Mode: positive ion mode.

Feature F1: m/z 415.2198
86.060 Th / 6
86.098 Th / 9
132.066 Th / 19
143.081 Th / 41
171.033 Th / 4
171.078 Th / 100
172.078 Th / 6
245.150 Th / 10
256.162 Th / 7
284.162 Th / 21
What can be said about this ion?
Ion C18H31N4O7+, likely [M+H]+ of C18H30N4O7; structure open. Observed at 1.6 min.

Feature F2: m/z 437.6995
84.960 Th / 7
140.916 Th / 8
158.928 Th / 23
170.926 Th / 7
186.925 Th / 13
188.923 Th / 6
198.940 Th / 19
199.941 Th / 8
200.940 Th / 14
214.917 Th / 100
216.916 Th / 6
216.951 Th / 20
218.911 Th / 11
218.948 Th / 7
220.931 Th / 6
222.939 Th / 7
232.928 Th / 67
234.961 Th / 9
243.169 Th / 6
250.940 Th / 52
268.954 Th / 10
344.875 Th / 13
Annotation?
Likely inorganic or metal-containing ion. Confidence 0.65. Observed at 0.2 min.

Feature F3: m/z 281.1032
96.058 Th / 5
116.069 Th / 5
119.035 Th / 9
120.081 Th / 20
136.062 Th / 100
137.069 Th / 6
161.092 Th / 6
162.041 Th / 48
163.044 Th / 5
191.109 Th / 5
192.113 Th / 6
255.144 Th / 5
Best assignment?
Low-mass fragments fit 136.062 C5H6N5+, 120.081 C8H10N+. Possible markers: 136.062 (protonated adenine), 120.081 (phenylalanine immonium). No formula scored well. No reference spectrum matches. Observed at 1.3 min.

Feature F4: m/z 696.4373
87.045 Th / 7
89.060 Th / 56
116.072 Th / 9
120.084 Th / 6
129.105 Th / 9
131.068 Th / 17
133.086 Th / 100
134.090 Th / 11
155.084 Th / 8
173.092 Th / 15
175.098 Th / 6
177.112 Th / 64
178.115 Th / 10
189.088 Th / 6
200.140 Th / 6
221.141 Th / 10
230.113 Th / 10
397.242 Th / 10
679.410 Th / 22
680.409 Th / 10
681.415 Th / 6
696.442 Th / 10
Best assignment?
Losses from the precursor: NH3 to 679.410. Tentatively HO-PEG15-OH, OCCOCCOCCOCCOCCOCCOCCOCCOCCOCCOCCOCCOCCOCCOCCO or a related isomer (C30H62O16, [M+NH4]+). This spectrum alone may not be enough to confirm it. Confidence 0.53. Observed at 3.6 min.
Candidates for C30H62O16 [M+NH4]+, with the chance of each: HO-PEG15-OH, OCCOCCOCCOCCOCCOCCOCCOCCOCCOCCOCCOCCOCCOCCOCCO 0.27; something else 0.73

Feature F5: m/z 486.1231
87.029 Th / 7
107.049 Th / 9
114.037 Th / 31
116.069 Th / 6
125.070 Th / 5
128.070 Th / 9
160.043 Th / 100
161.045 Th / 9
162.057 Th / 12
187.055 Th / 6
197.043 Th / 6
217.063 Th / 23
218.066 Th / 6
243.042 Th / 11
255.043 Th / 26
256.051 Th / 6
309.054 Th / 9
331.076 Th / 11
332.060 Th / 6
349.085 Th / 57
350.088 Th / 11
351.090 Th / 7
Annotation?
Low-mass fragments fit 107.049 C7H7O+. No formula scored well. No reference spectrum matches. Observed at 3.0 min.

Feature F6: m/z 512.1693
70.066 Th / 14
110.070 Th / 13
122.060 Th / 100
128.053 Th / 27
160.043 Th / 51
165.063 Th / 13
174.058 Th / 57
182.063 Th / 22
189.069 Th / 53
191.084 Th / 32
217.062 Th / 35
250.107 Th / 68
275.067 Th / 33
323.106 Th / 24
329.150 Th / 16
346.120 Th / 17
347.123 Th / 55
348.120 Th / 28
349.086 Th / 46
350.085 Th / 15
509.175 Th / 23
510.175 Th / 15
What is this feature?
Low-mass fragments fit 122.060 C7H8NO+, 70.066 C4H8N+. Tentative formulas, best first: C22H30N3O9S+ (score 0.12, explains 87%). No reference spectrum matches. Observed at 2.9 min.

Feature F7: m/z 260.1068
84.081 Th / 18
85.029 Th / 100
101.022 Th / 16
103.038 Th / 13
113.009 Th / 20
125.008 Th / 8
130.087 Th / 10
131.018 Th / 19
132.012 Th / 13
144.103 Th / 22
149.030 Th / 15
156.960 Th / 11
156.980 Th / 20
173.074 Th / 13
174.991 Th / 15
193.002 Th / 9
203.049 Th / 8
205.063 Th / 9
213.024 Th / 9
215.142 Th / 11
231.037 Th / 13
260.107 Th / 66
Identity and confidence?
Low-mass fragments fit 144.103 C7H14NO2+, 85.029 C4H5O2+, 84.081 C5H10N+. Possible markers: 84.081 (lysine or pipecolate immonium). No formula scored well. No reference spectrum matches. Observed at 0.3 min.

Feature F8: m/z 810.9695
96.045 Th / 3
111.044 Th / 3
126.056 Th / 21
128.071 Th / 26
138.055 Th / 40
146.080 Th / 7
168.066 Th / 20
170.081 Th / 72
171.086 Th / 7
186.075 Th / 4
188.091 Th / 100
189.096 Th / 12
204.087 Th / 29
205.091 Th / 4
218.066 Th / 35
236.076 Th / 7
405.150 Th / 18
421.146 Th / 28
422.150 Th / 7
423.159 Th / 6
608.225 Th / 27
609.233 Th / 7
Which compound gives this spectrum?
Low-mass fragments fit 170.081 C8H12NO3+, 168.066 C8H10NO3+, 138.055 C7H8NO2+, 128.071 C6H10NO2+, 126.056 C6H8NO2+. No formula scored well. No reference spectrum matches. Observed at 2.6 min.

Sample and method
Sample origin: Acinonyx jubatus
Instrument: maXis
Health: healthy
Material: feces
Treatment: original diet (Special Beef)
Method: C18 positive ESI maXis
Dataset: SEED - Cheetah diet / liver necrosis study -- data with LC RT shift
